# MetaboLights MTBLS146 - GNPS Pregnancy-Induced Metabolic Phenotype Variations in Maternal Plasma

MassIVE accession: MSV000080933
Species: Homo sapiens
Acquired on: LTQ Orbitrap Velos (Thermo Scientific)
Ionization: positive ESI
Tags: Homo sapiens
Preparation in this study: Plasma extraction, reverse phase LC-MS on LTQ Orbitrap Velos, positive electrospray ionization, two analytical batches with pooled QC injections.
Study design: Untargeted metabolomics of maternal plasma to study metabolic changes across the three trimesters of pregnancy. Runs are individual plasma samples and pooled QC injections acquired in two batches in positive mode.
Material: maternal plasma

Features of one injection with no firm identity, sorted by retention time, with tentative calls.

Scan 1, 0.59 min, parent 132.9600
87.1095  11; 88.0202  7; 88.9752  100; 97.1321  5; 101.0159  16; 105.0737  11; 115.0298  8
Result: Reads as inorganic or metal-containing ion. This scan alone may not settle the call. (p = 0.78)

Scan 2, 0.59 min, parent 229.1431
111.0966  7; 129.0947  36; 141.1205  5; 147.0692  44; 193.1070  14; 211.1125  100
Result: The ion is C12H21O4+. This scan alone may not settle the call. Some main peaks are unassigned, so the spectrum may be mixed.

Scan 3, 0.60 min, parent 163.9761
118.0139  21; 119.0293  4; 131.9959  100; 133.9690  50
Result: Reads as inorganic or metal-containing ion. This scan alone may not settle the call. (p = 0.72)

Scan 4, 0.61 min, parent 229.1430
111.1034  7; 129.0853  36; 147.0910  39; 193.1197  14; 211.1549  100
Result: Best ion formula, uncertain: C12H21O4+. This scan alone may not settle the call. Some main peaks are unassigned, so the spectrum may be mixed.

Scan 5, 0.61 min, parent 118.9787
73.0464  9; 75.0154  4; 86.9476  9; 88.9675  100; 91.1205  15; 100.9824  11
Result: Reads as inorganic or metal-containing ion. (p = 0.80)

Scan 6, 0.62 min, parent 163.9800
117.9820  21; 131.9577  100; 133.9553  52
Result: Reads as inorganic or metal-containing ion. This scan alone may not settle the call. (p = 0.78)

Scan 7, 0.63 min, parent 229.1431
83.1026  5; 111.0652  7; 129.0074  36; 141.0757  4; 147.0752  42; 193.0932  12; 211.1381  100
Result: Best ion formula, uncertain: C12H21O4+. This scan alone may not settle the call. Some main peaks are unassigned, so the spectrum may be mixed.

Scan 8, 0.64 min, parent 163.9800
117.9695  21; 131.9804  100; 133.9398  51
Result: Reads as inorganic or metal-containing ion. This scan alone may not settle the call. (p = 0.78)

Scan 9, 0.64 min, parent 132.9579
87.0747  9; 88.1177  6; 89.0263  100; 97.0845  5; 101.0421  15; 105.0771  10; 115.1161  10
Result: Reads as inorganic or metal-containing ion. This scan alone may not settle the call. (p = 0.64)

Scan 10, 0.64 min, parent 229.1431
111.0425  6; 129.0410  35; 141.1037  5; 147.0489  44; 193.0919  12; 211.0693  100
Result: Best ion formula, uncertain: C12H21O4+. This scan alone may not settle the call. Some main peaks are unassigned, so the spectrum may be mixed.

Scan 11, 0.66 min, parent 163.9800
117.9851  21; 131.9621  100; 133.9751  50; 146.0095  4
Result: Reads as inorganic or metal-containing ion. This scan alone may not settle the call. (p = 0.78)

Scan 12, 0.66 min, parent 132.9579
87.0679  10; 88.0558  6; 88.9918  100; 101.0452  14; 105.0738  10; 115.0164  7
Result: Reads as inorganic or metal-containing ion. This scan alone may not settle the call. (p = 0.65)

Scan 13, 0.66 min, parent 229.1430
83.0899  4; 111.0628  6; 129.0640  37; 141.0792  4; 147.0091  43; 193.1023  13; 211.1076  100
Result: Best ion formula, uncertain: C12H21O4+. This scan alone may not settle the call. Some main peaks are unassigned, so the spectrum may be mixed.

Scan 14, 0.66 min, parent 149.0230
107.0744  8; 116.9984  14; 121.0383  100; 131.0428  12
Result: Best ion formula, uncertain: C8H5O3+. This scan alone may not settle the call. Some main peaks are unassigned, so the spectrum may be mixed.

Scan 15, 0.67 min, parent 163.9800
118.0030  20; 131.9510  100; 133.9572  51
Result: Reads as inorganic or metal-containing ion. This scan alone may not settle the call. (p = 0.78)

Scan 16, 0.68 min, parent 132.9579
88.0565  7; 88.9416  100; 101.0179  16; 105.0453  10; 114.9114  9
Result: Reads as inorganic or metal-containing ion. This scan alone may not settle the call. (p = 0.68)
